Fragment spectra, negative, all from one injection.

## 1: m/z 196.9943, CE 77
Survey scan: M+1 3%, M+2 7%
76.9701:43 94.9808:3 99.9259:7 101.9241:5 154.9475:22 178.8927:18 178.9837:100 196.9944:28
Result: Reads as inorganic or metal-containing ion. RT 10.0 min.

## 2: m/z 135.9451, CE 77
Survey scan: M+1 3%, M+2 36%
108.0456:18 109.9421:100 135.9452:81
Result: Reads as inorganic or metal-containing ion. A better scan would help confirm this. RT 10.0 min.

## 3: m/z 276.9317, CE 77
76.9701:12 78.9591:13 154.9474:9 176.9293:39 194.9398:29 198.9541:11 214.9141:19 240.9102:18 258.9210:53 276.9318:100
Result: Reads as inorganic or metal-containing ion. RT 10.0 min.

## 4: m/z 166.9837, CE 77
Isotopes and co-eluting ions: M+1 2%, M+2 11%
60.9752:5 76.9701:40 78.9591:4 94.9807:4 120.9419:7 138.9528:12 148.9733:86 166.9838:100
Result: Reads as inorganic or metal-containing ion. RT 10.0 min.

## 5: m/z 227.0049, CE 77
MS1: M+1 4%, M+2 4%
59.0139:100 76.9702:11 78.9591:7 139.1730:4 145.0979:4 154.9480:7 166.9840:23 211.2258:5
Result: Formula candidates: C6H11O5S2- (70% of fragment height). Losses from the precursor: C2H4O2 to 166.9840. RT 10.0 min.

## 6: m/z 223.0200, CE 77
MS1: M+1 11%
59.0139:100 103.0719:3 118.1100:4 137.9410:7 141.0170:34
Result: Likely salt cluster ion: C6H9O6Na2-. RT 10.0 min.

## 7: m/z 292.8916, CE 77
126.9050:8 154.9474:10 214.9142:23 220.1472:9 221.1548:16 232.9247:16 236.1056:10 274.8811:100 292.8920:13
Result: Reads as inorganic or metal-containing ion. The spectrum may be mixed. RT 10.0 min.

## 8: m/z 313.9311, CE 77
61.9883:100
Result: Likely salt cluster ion: C2H8NO8SNa3K-. RT 10.0 min.

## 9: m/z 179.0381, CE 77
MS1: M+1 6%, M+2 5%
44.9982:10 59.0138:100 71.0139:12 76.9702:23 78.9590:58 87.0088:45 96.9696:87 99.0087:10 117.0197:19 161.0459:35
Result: Fragments with one fitting formula: 117.0197 C4H5O4-, 87.0088 C3H3O3-, 71.0139 C3H3O2-, 59.0138 C2H3O2-. RT 10.0 min.

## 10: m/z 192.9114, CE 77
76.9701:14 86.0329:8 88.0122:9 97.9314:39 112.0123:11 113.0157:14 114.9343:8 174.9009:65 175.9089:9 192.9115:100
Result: Reads as inorganic or metal-containing ion. RT 10.0 min.

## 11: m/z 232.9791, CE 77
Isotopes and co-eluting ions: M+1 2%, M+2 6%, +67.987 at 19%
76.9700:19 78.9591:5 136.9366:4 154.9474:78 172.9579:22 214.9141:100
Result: Reads as inorganic or metal-containing ion. RT 10.0 min.

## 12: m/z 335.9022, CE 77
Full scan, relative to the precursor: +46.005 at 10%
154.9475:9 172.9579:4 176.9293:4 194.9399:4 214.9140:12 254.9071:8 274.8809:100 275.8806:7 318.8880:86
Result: Reads as inorganic or metal-containing ion. RT 10.0 min.

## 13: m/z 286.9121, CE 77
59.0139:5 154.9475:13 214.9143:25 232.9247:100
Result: Reads as inorganic or metal-containing ion. RT 10.0 min.

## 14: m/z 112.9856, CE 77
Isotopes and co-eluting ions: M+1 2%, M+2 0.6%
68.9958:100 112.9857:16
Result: Likely Trifluoroacetic acid, O=C(O)C(F)(F)F (C2HF3O2, [M-H]-). Class: Carboxylic acids and derivatives. RT 10.0 min.
Assigned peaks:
- 112.9857 = precursor
- 68.9958 = CF3- (CO2 lost)
Candidates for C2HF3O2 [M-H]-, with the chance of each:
- 82% Trifluoroacetic acid, O=C(O)C(F)(F)F
- 18% something else

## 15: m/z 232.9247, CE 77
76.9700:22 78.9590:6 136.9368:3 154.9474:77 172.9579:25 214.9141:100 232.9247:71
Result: Reads as inorganic or metal-containing ion. The spectrum may be mixed. RT 10.0 min.

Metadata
Source: Mus musculus
MS platform: Thermo orbitrap exploris 240
Genotype: control (empty vector)
Material: differentiated brown adipocytes
Treatment: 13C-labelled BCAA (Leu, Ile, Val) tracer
Time: 6 h
Run details: chromatography: HILIC; ACQUITY UPLC BEH Amide (100 × 2.1mm, 1.7um); Cell
Dataset: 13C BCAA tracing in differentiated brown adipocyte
